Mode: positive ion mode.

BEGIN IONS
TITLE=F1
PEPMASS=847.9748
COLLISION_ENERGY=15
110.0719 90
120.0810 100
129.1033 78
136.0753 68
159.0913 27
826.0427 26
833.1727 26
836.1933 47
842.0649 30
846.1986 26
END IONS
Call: No confident match or formula. The spectrum may be mixed. It comes off at 10.5 min.

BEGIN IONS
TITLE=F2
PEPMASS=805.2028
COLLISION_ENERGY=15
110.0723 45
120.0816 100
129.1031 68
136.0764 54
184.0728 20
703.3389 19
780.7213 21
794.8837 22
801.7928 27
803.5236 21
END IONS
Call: No annotation. The spectrum may be mixed. It comes off at 10.5 min.

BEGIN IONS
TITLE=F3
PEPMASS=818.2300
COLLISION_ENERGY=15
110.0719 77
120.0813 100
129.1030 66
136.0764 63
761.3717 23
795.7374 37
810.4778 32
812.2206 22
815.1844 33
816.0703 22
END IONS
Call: No confident match or formula. The spectrum may be mixed. It comes off at 10.6 min.

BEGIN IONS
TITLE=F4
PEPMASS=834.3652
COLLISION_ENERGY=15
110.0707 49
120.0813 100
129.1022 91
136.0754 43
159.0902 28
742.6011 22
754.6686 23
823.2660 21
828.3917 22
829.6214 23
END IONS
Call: Ion formula probably C41H52N7O12+. The spectrum may be mixed. It comes off at 10.6 min.

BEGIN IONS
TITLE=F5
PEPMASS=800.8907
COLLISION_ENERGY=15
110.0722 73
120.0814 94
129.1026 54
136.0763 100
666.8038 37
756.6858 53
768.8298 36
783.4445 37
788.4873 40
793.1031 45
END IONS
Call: No confident match or formula. The spectrum may be mixed. It comes off at 10.7 min.

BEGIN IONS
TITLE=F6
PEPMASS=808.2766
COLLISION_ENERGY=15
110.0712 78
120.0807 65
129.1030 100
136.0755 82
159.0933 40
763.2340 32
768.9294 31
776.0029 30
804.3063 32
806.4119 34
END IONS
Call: No confident match or formula. The spectrum may be mixed. It comes off at 10.7 min.

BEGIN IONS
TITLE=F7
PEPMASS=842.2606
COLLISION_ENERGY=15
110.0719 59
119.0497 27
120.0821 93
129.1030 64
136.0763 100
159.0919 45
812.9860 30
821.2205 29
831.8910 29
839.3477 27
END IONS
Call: Not annotated. The spectrum may be mixed. It comes off at 10.7 min.

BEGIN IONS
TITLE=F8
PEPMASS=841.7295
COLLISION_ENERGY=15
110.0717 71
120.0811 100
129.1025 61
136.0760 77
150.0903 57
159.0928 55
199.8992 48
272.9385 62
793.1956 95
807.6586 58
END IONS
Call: No annotation. The spectrum may be mixed. It comes off at 10.7 min.

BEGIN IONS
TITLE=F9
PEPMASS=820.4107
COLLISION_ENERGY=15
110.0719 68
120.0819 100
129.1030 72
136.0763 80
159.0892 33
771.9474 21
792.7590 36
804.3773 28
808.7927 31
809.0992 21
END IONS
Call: No annotation. The spectrum may be mixed. It comes off at 10.8 min.

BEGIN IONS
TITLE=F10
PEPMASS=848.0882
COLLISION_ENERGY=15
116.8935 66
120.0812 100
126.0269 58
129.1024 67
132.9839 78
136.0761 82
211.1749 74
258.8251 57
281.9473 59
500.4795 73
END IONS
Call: Not annotated. The spectrum may be mixed. It comes off at 10.8 min.

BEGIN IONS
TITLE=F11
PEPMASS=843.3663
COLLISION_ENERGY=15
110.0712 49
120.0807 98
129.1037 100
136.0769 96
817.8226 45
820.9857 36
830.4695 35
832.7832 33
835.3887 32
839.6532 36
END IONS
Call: No annotation. The spectrum may be mixed. It comes off at 10.8 min.

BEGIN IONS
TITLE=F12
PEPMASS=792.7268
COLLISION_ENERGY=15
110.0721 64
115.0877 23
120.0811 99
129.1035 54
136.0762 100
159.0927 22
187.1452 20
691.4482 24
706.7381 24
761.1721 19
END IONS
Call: Unassigned. The spectrum may be mixed. It comes off at 10.8 min.

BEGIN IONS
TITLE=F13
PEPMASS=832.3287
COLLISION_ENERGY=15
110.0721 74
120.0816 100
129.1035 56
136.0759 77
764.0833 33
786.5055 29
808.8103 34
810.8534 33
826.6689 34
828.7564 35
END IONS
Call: No annotation. The spectrum may be mixed. It comes off at 10.8 min.

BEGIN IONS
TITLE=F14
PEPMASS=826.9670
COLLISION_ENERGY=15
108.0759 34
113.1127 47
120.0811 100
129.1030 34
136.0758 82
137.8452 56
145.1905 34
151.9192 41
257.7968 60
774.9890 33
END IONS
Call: Not annotated. The spectrum may be mixed. It comes off at 10.9 min.

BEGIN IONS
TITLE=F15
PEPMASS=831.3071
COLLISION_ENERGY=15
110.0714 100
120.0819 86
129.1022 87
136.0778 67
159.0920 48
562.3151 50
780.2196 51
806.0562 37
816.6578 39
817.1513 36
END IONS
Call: No confident match or formula. The spectrum may be mixed. It comes off at 10.9 min.

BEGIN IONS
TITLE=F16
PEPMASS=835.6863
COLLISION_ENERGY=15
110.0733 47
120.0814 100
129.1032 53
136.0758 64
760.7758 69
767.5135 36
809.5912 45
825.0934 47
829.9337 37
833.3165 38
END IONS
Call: Unknown. The spectrum may be mixed. It comes off at 10.9 min.

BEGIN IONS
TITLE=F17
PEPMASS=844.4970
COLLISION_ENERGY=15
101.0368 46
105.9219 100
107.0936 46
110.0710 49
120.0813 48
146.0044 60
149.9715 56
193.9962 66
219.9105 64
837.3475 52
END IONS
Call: No confident match or formula. The spectrum may be mixed. It comes off at 10.9 min.

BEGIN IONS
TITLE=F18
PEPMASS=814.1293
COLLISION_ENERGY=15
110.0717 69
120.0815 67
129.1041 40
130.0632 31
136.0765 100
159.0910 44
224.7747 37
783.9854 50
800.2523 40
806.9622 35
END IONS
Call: Unassigned. The spectrum may be mixed. It comes off at 11.0 min.

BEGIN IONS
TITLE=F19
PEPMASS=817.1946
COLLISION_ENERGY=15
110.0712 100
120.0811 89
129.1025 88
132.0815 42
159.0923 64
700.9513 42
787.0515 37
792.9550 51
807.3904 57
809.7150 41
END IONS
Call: Not annotated. The spectrum may be mixed. It comes off at 11.0 min.

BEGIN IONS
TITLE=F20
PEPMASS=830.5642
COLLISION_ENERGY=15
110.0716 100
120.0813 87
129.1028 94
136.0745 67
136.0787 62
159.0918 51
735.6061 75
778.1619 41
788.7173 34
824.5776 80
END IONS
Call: Not annotated. The spectrum may be mixed. It comes off at 11.0 min.

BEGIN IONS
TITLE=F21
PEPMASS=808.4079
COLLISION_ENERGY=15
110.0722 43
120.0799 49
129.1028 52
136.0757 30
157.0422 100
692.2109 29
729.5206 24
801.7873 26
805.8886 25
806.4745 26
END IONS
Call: No confident match or formula. The spectrum may be mixed. It comes off at 11.0 min.

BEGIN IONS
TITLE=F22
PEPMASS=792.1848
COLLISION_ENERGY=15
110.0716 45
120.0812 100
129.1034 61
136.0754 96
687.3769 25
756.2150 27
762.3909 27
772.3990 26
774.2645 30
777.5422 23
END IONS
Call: No confident match or formula. The spectrum may be mixed. It comes off at 11.0 min.

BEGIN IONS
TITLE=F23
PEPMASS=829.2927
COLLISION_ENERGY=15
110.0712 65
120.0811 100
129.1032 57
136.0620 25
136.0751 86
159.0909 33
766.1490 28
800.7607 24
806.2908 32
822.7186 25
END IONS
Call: No confident match or formula. The spectrum may be mixed. It comes off at 11.0 min.

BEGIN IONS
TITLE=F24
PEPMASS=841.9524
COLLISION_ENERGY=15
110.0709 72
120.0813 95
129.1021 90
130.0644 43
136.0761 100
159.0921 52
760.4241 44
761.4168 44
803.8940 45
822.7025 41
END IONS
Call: No annotation. The spectrum may be mixed. It comes off at 11.1 min.

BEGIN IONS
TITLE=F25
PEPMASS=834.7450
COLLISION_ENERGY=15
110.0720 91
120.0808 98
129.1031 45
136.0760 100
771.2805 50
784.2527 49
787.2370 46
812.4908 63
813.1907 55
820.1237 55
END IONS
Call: Unknown. The spectrum may be mixed. It comes off at 11.1 min.

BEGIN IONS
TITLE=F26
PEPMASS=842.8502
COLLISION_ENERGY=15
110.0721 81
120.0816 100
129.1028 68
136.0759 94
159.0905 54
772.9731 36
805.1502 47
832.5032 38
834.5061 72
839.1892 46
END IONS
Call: No confident match or formula. The spectrum may be mixed. It comes off at 11.2 min.

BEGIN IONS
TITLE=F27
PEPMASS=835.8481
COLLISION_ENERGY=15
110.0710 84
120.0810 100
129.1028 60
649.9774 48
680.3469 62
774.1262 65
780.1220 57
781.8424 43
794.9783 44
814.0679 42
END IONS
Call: Not annotated. The spectrum may be mixed. It comes off at 11.2 min.

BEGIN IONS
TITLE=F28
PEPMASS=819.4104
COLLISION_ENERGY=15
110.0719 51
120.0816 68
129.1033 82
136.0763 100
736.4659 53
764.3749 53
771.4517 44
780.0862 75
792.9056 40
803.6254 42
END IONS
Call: No confident match or formula. The spectrum may be mixed. It comes off at 11.2 min.

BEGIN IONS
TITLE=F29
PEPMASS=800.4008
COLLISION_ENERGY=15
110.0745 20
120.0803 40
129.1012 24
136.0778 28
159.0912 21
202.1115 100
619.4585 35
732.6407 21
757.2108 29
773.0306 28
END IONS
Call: Not annotated. The spectrum may be mixed. It comes off at 11.3 min.

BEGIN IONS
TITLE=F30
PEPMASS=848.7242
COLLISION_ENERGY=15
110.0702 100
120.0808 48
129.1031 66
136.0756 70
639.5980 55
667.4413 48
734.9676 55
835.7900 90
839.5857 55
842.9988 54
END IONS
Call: Unassigned. The spectrum may be mixed. It comes off at 11.3 min.

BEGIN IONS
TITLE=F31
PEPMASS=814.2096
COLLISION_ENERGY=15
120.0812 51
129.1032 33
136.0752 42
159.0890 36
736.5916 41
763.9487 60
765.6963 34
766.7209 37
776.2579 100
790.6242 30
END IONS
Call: No annotation. The spectrum may be mixed. It comes off at 11.3 min.

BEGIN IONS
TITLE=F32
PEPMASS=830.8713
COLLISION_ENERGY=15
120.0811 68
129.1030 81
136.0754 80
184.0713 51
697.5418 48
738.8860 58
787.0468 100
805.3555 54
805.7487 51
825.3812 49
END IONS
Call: No annotation. The spectrum may be mixed. It comes off at 11.3 min.

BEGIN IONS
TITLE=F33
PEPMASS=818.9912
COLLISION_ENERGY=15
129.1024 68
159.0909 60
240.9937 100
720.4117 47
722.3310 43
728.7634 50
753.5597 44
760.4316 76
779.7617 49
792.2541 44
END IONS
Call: Unassigned. The spectrum may be mixed. It comes off at 11.4 min.

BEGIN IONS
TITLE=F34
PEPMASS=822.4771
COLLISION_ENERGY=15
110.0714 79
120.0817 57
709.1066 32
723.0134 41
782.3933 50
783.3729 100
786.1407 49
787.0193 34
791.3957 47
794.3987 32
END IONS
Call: Unassigned. The spectrum may be mixed. It comes off at 11.4 min.

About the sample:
Mass spectrometer: Waters SYNAPT G2-S
